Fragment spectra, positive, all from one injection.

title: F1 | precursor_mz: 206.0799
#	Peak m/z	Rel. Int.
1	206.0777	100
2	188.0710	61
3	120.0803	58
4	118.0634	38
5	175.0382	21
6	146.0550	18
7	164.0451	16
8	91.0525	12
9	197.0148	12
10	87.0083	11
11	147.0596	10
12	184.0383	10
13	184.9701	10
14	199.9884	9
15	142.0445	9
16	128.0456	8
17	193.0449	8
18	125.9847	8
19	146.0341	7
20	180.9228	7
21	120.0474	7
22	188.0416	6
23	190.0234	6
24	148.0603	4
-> Neutral losses: CH5N to 175.0382, C3H2O3 to 120.0803. Low-mass fragments fit 120.0803 C8H10N+. No confident formula. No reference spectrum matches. It comes off at 118 s.

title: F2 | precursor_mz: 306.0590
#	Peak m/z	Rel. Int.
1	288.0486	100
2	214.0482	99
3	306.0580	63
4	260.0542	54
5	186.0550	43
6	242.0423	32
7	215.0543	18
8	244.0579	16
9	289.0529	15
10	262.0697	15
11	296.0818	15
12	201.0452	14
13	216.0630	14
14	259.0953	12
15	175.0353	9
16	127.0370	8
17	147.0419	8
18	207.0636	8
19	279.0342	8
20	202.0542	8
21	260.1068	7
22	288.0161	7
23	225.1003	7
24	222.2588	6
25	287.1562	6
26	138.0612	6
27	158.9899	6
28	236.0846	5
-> Likely formula C14H11NO7 ([M+H]+, ion C14H12NO7+). It comes off at 117 s.
Structure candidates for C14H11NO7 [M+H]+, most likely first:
8% 2-[(8-methoxy-2-oxochromen-3-yl)amino]but-2-enedioic acid, COc1cccc2cc(NC(=CC(=O)O)C(=O)O)c(=O)oc12
3% 2-[(6-methoxy-2-oxochromen-3-yl)amino]but-2-enedioic acid, COc1ccc2oc(=O)c(NC(=CC(=O)O)C(=O)O)cc2c1
89% something else
Peaks:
207.0636 C11H11O4+ (loss of C3HNO3)
214.0482 C12H8NO3+ (loss of C2H4O4)
216.0630 C12H10NO3+ (loss of C2H2O4)
242.0423 C13H8NO4+ (loss of CH2O2 + H2O)
244.0579 C13H10NO4+ (loss of CH2O3)
260.0542 C13H10NO5+ (loss of CH2O2)
262.0697 C13H12NO5+ (loss of CO2)
288.0486 C14H10NO6+ (loss of H2O)
306.0580 C14H12NO7+ precursor

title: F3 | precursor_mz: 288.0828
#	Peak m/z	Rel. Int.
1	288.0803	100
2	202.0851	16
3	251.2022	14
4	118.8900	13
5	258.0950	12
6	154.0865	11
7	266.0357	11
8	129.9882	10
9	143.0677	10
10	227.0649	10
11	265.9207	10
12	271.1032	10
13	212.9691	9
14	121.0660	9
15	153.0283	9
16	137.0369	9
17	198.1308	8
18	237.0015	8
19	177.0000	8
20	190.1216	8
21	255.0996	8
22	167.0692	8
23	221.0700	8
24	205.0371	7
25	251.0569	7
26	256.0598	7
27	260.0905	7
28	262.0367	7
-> Ion formula C13H15NNaO5+; adduct and structure open. This ion alone may not settle the call. It comes off at 115 s.

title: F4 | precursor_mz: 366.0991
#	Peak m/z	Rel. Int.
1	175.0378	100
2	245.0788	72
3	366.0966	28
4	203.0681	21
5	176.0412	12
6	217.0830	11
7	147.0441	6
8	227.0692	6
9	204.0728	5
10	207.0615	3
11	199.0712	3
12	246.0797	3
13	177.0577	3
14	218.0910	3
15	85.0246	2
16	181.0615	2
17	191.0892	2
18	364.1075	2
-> Tentative composition C17H20NO6S+. It comes off at 115 s.
Peaks:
147.0441 C9H7O2+
175.0378 C10H7O3+ (loss of C7H13NO3S)
203.0681 C12H11O3+ (loss of C5H9NO3S)
217.0830 C13H13O3+ (loss of C4H7NO3S)
227.0692 C14H11O3+ (loss of C3H9NO3S)
245.0788 C14H13O4+ (loss of C3H7NO2S)
366.0966 C17H20NO6S+ precursor

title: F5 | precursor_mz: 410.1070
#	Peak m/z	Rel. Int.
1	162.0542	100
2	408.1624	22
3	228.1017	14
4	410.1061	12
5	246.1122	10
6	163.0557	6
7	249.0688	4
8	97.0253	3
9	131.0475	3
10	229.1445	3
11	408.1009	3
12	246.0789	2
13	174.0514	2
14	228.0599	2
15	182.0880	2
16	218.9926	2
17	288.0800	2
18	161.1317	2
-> Likely formula C18H19NO10 ([M+H]+, ion C18H20NO10+). It comes off at 113 s.
Structure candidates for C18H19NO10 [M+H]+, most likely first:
12% O=C(O)CC(=O)OCC1OC(Oc2cccc3ccc(O)nc23)C(O)C(O)C1O (in silico)
88% something else
Peaks:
162.0542 C9H8NO2+
228.1017 C14H14NO2+ (loss of C4H6O8)
246.1122 C14H16NO3+ (loss of C4H4O7)
410.1061 C18H20NO10+ precursor

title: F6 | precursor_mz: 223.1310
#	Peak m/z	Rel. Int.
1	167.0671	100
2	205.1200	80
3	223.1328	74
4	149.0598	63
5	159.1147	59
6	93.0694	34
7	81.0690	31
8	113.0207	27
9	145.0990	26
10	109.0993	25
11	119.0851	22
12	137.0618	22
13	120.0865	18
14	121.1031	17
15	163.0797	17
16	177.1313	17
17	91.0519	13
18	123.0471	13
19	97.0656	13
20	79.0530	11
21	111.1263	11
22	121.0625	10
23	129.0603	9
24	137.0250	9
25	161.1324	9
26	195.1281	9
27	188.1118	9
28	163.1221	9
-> Ion formula C13H19O3+; adduct and structure open. A better scan would help confirm this. It comes off at 111 s.

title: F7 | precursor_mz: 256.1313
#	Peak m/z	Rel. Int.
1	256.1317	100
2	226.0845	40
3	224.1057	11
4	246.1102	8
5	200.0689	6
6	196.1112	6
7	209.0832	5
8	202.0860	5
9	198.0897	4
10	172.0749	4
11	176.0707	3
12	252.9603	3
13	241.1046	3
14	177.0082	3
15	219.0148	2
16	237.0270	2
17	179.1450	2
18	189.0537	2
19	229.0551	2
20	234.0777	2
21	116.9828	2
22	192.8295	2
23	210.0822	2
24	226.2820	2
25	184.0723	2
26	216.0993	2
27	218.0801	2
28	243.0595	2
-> Likely formula C16H17NO2 ([M+H]+, ion C16H18NO2+). It comes off at 113 s.
Structure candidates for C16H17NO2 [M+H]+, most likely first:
4% N-Methylschinifoline, C=C(C)C=Cc1c(OC)c2ccccc2n(C)c1=O
4% Carbazomycin A, COc1c(C)c(C)c2[nH]c3ccccc3c2c1OC
3% COc1nc2ccc(C)cc2c2c1C=CC(C)(C)O2 (in silico)
89% something else
Peaks:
172.0749 C11H10NO+ (loss of C5H8O)
196.1112 C14H14N+ (loss of C2H4O2)
198.0897 C13H12NO+ (loss of C3H6O)
200.0689 C12H10NO2+ (loss of C4H8)
202.0860 C12H12NO2+ (loss of C4H6)
209.0832 C14H11NO+•
216.0993 C13H14NO2+ (loss of C3H4)
224.1057 C15H14NO+ (loss of CH4O)
226.0845 C14H12NO2+ (loss of C2H6)
256.1317 C16H18NO2+ precursor

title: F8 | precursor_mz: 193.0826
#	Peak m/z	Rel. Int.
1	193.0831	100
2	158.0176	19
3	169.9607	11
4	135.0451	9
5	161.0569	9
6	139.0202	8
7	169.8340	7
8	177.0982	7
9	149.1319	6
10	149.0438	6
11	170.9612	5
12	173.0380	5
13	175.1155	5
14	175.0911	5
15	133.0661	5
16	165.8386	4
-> Tentative composition C9H14NaO3+. A better scan would help confirm this. It comes off at 116 s.

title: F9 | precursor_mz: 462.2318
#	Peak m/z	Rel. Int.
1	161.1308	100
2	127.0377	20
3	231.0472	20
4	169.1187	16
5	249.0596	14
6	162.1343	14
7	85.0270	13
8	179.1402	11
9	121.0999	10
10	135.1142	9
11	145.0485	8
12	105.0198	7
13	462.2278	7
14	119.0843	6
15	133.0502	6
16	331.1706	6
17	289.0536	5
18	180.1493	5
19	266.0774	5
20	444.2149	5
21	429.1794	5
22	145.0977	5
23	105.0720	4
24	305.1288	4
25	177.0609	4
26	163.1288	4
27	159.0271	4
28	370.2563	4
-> Tentative composition C21H36NO10+. A better scan would help confirm this. It comes off at 115 s.
Peaks:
85.0270 C4H5O2+
119.0843 C9H11+
121.0999 C9H13+
127.0377 C6H7O3+
145.0485 C6H9O4+
159.0271 C6H7O5+
161.1308 C12H17+
231.0472 C9H11O7+
249.0596 C9H13O8+
289.0536 C11H13O9+ (loss of C10H23NO)
462.2278 C21H36NO10+ precursor

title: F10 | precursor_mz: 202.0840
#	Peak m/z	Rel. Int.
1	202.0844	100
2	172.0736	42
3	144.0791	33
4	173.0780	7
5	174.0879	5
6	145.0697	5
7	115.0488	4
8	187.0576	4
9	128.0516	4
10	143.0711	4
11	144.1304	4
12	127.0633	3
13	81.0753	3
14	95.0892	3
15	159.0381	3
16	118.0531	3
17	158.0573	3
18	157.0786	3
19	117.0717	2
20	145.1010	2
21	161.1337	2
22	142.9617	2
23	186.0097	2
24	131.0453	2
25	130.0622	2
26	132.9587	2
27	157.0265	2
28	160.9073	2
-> Likely formula C12H11NO2 ([M+H]+, ion C12H12NO2+). A better scan would help confirm this. It comes off at 111 s.
Peaks:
144.0791 C10H10N+ (loss of C2H2O2)
172.0736 C11H10NO+ (loss of CH2O)
202.0844 C12H12NO2+ precursor

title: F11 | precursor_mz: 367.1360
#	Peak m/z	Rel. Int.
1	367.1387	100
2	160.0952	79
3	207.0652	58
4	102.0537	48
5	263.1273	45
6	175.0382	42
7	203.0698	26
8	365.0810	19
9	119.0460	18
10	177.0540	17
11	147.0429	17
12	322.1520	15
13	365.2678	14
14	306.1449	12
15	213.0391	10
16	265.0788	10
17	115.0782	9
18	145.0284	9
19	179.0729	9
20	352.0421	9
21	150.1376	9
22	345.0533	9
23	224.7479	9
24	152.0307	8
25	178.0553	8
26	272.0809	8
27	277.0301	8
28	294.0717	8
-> Tentative composition C16H24NaO8+. A better scan would help confirm this. It comes off at 112 s.

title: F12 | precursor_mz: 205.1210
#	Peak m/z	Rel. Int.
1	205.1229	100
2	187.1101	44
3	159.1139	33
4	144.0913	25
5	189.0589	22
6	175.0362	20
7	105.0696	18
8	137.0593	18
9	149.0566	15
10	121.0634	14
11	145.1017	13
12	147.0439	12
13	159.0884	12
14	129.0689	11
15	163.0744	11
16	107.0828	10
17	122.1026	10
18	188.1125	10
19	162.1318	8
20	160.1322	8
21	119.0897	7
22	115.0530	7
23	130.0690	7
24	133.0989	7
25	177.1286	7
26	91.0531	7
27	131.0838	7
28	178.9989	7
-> Neutral losses: H2O to 187.1101, C3H6 to 163.0744, C5H8 to 137.0593. Low-mass fragments fit 129.0689 C10H9+, 115.0530 C9H7+, 105.0696 C8H9+, 91.0531 C7H7+. No confident formula. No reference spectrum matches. It comes off at 111 s.

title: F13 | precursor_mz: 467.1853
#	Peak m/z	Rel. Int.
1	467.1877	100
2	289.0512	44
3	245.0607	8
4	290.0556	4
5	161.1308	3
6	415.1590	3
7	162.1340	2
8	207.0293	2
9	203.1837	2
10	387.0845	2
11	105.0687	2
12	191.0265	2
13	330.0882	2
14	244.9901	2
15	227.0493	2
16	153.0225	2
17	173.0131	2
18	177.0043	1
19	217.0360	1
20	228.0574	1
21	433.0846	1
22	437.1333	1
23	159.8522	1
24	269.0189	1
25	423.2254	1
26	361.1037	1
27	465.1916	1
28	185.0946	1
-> Tentative composition C21H32NaO10+. A better scan would help confirm this. It comes off at 114 s.
Peaks:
105.0687 C8H9+
161.1308 C12H17+
245.0607 C8H14NaO7+
289.0512 C9H14NaO9+ (loss of C12H18O)
415.1590 C19H27O10+ (loss of C2H5Na)
467.1877 C21H32NaO10+ precursor

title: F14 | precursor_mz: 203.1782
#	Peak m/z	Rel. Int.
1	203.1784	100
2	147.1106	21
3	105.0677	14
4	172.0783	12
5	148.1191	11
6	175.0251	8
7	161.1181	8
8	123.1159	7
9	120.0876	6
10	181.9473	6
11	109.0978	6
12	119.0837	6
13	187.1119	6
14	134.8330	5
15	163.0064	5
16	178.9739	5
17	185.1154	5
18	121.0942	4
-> Tentative composition C15H23+. It comes off at 116 s.

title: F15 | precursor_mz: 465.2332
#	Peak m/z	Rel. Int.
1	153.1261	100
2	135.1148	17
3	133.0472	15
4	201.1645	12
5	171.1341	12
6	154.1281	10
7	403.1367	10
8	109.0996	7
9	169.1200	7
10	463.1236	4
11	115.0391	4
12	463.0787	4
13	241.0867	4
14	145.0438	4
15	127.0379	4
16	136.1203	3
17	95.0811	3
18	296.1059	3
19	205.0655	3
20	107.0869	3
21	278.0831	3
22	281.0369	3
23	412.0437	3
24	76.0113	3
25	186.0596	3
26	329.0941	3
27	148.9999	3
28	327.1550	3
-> Tentative composition C21H37O11+. A better scan would help confirm this. It comes off at 117 s.
Peaks:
109.0996 C8H13+
153.1261 C10H17O+
169.1200 C10H17O2+

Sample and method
Species: Citrus sinensis
Instrument: maXis 4G
Preparation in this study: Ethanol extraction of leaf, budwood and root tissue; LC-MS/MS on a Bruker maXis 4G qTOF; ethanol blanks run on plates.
Material: Budwood
Genotype: rootstock Sour Orange
Disease rating: 2
Extract: ethanol
Setting: orchard grove
Health: Survivor
Strain: Parson Brown scion
Title: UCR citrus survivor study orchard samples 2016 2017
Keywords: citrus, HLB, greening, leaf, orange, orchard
